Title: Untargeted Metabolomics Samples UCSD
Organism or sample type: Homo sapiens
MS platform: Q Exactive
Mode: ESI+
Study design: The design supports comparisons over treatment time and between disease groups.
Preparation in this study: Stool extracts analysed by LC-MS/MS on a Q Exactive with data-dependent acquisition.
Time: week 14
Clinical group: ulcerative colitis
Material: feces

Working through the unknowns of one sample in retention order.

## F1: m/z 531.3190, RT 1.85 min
222.1124 100 C12H16NO3+ (piece *CCCNC(=O)CCc1ccc(O)c(O)c1)
293.1858 67 C16H25N2O3+ (piece *CCCCNCCCNC(=O)CCc1ccc(O)c(O)c1)
223.1160 12
165.0547 11 C9H9O3+ (piece *C(=O)CCc1ccc(O)c(O)c1)
294.1895 10
531.3191 4 C28H43N4O6+ precursor
123.0443 4 C7H7O2+ (piece *Cc1ccc(O)c(O)c1)
112.1123 3
Call: Likely Kukoamine A, O=C(CCc1ccc(O)c(O)c1)NCCCNCCCCNCCCNC(=O)CCc1ccc(O)c(O)c1 (C28H42N4O6, [M+H]+). Likely class: Phenols.
Candidates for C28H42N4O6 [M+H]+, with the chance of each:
  Kukoamine A, O=C(CCc1ccc(O)c(O)c1)NCCCNCCCCNCCCNC(=O)CCc1ccc(O)c(O)c1, p=81%
  Kukoamine B, NCCCN(CCCCNCCCNC(=O)CCc1ccc(O)c(O)c1)C(=O)CCc1ccc(O)c(O)c1, p=14%
  other, p=5%

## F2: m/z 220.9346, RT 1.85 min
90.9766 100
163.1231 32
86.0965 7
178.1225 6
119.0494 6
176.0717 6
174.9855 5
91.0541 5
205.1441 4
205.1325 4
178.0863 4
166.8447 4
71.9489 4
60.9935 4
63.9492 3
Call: Likely inorganic or metal-containing ion. A better scan would help confirm this.

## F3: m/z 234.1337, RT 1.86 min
104.0706 100 C4H10NO2+
234.1337 12 C10H20NO5+ precursor
216.1231 10 C10H18NO4+ (H2O lost)
202.1076 9 C9H16NO4+ (CH4O lost)
88.0394 9 C3H6NO2+
184.0970 6 C9H14NO3+ (CH6O2 lost)
86.0964 6 C5H12N+
105.0742 5
130.0503 5 C5H8NO3+
85.0649 5 C5H9O+
72.0448 5 C3H6NO+
124.0761 4 C7H10NO+
87.0442 4
103.0756 3
198.1131 3
142.0867 3
84.9598 3
210.9512 2
156.0769 2
Call: [M+H]+ of C10H19NO5; best candidate, uncertain: Methyl pantothenate, COC(=O)CCNC(=O)C(O)C(C)(C)CO. Likely class: Carboxylic acids and derivatives.
Candidates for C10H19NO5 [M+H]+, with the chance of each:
  Methyl pantothenate, COC(=O)CCNC(=O)C(O)C(C)(C)CO, p=64%
  other, p=36%

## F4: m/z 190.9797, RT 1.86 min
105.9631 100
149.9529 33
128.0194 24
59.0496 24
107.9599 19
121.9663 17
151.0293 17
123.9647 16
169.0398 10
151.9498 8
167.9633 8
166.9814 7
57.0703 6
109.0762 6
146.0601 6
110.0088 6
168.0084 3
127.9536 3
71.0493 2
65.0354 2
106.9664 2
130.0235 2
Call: Likely inorganic or metal-containing ion.

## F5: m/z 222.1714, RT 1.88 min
163.1229 100 C10H15N2+ (CH5N3 lost)
222.1712 53 C11H20N5+ precursor
155.9746 15
200.9727 14
136.0759 13
141.9585 12
164.1262 12
113.9639 11
205.1448 10 C11H17N4+ (NH3 lost)
177.9566 9
137.9642 6
130.0652 6
159.9690 6
156.9824 5
159.9460 4
182.9620 4
149.0232 4
176.0708 4
91.8910 3
182.0814 3
73.0286 3
89.0594 2
Call: C11H20N5+; most likely C11H19N5 as [M+H]+. No structure assigned.

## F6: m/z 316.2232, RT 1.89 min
72.0810 100 C4H10N+
171.1492 79 C9H19N2O+
199.1444 39 C10H19N2O2+
116.0707 18 C5H10NO2+
86.0965 13 C5H12N+
217.1544 8 C10H21N2O3+ (C5H9NO lost)
173.1286 7 C8H17N2O2+
172.1526 7
73.0844 4
118.0864 4 C5H12NO2+
85.0286 4 C4H5O2+
200.1477 4
70.0654 3
90.9897 3
300.9802 3
222.0415 3
269.7201 3
121.8329 3
210.0282 2
81.0701 2
116.1410 2
228.8887 2
Call: Likely CC(C)C(N)C(=O)NC(C(=O)NC(C(=O)O)C(C)C)C(C)C or a close isomer (C15H29N3O4, [M+H]+). Likely class: Polypeptides.
Candidates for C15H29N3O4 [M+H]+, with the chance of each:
  CC(C)C(N)C(=O)NC(C(=O)NC(C(=O)O)C(C)C)C(C)C, p=71%
  other, p=29%

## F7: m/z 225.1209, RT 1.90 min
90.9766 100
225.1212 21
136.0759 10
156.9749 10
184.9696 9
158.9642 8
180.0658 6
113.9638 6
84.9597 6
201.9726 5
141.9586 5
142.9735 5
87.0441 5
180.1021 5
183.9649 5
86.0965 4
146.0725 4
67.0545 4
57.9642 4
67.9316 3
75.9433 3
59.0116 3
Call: Ion formula C9H18N2NaO3+; adduct and structure open. This ion alone may not settle the call. Some main peaks are unassigned, so the spectrum may be mixed.

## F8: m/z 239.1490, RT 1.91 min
89.0597 100 C4H9O2+
133.0860 34 C6H13O3+
195.1228 23 C8H19O5+ (C2H4O lost)
84.9598 20
73.0287 20 C3H5O2+
216.9505 10
91.8905 9
177.1124 8 C8H17O4+ (C2H6O2 lost)
193.8758 8
234.9606 8
135.9530 7
149.0958 7 C10H13O+ (H10O5 lost)
229.9388 7
152.0700 7
131.9710 7
168.9870 6
117.9723 6
50.0151 5
Call: [M+H]+ of C10H22O6; best candidate, uncertain: pentaethylene glycol, OCCOCCOCCOCCOCCO. Likely class: Organooxygen compounds.
Candidates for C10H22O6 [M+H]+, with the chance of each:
  pentaethylene glycol, OCCOCCOCCOCCOCCO, p=53%
  other, p=47%
